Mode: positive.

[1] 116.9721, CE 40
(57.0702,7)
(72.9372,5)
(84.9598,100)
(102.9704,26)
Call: Likely inorganic or metal-containing ion. Confidence 0.80. The spectrum may be mixed. tR 6.8 min.

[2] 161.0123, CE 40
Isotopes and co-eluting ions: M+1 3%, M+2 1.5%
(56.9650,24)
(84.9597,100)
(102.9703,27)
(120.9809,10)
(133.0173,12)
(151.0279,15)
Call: Probably not a sample metabolite as such: calcium adduct ion, CaC4H9O4+. Confidence 0.79. tR 6.8 min.

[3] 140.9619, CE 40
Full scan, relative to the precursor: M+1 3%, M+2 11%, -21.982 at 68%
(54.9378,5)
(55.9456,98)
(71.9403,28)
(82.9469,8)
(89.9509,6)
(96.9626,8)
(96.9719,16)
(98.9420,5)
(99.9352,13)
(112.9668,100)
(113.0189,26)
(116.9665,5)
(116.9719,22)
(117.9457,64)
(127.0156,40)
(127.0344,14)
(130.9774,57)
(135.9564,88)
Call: Likely inorganic or metal-containing ion. Confidence 0.80. tR 6.8 min.

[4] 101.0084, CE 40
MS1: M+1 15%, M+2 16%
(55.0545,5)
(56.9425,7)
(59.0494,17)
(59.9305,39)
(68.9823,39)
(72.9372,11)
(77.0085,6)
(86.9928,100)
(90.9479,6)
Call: Probably not a sample metabolite as such: magnesium adduct ion, MgC2H5O3+. Confidence 0.97. tR 6.8 min.

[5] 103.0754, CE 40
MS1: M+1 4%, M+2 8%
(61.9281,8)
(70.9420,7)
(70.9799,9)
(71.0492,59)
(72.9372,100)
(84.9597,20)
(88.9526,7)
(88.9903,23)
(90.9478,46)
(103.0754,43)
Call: Likely formula C5H10O2 ([M+H]+, ion C5H11O2+). Some main peaks are unassigned, so the spectrum may be mixed. tR 6.8 min.

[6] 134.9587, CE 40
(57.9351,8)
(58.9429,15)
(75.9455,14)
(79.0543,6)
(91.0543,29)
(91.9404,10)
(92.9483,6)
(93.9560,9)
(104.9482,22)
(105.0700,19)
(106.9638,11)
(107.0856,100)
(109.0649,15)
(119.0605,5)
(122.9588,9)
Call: Likely inorganic or metal-containing ion. This scan alone may not settle the call. Confidence 0.78. The spectrum may be mixed. tR 6.8 min.

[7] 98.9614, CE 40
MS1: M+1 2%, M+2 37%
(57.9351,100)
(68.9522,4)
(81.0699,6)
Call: Likely inorganic or metal-containing ion. Confidence 0.80. tR 6.8 min.

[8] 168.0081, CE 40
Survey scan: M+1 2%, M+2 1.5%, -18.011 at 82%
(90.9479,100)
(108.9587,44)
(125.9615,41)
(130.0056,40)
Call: Likely inorganic or metal-containing ion. Confidence 0.80. tR 6.8 min.

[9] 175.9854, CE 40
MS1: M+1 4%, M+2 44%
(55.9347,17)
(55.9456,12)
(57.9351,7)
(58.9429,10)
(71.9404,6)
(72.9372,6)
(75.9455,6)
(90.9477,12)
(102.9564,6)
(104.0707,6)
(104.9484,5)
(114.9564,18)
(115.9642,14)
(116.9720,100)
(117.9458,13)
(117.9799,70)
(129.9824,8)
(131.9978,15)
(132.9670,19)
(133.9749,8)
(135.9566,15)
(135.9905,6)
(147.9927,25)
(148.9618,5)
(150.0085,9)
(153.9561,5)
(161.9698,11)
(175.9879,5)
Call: Likely inorganic or metal-containing ion. Confidence 0.80. tR 6.8 min.

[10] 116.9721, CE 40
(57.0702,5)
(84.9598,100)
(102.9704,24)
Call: Likely inorganic or metal-containing ion. Confidence 0.80. The spectrum may be mixed. tR 6.9 min.

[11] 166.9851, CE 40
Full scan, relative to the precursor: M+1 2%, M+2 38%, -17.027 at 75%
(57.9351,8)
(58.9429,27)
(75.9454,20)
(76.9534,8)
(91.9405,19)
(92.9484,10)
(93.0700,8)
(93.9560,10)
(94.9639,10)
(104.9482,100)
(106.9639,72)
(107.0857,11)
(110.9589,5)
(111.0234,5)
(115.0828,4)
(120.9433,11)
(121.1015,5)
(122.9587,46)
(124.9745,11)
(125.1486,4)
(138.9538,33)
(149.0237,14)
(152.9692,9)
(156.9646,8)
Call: Likely inorganic or metal-containing ion. Confidence 0.80. tR 6.9 min.

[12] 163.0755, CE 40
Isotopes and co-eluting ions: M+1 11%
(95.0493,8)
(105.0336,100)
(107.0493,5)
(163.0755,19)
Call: Composition C10H11O2+; not identified further. This scan alone may not settle the call. Confidence 0.98. tR 6.9 min.
Peak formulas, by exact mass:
  95.0493 C6H7O+ loss of C4H4O
  105.0336 C7H5O+ loss of C3H6O
  107.0493 C7H7O+ loss of C3H4O
  163.0755 C10H11O2+ precursor

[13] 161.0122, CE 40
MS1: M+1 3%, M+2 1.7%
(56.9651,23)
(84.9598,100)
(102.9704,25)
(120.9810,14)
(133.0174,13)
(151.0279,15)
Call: Probably not a sample metabolite as such: calcium adduct ion, CaC4H9O4+. Confidence 0.79. tR 6.9 min.

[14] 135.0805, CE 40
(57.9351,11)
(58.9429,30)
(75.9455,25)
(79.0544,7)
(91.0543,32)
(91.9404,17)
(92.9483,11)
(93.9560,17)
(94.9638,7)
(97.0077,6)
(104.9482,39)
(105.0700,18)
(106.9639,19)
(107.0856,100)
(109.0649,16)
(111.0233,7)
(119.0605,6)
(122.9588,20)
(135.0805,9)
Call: Composition C9H11O+; not identified further. Some main peaks are unassigned, so the spectrum may be mixed. The spectrum may be mixed. tR 6.9 min.

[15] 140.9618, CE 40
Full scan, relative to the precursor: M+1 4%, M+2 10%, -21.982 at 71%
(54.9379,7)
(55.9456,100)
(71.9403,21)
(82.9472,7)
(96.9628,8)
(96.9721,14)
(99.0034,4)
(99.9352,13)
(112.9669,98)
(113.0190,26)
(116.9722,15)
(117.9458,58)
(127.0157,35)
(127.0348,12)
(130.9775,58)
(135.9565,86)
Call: Likely inorganic or metal-containing ion. Confidence 0.80. tR 6.9 min.

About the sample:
Species: Mus musculus
Acquired on: Thermo Q Exactive HF hybrid Orbitrap
Method: positive mode, BEH C18
Time: 2 days
Treatment: room temperature control 23 C
Material: brown adipose tissue
Genotype: wild type
Dataset: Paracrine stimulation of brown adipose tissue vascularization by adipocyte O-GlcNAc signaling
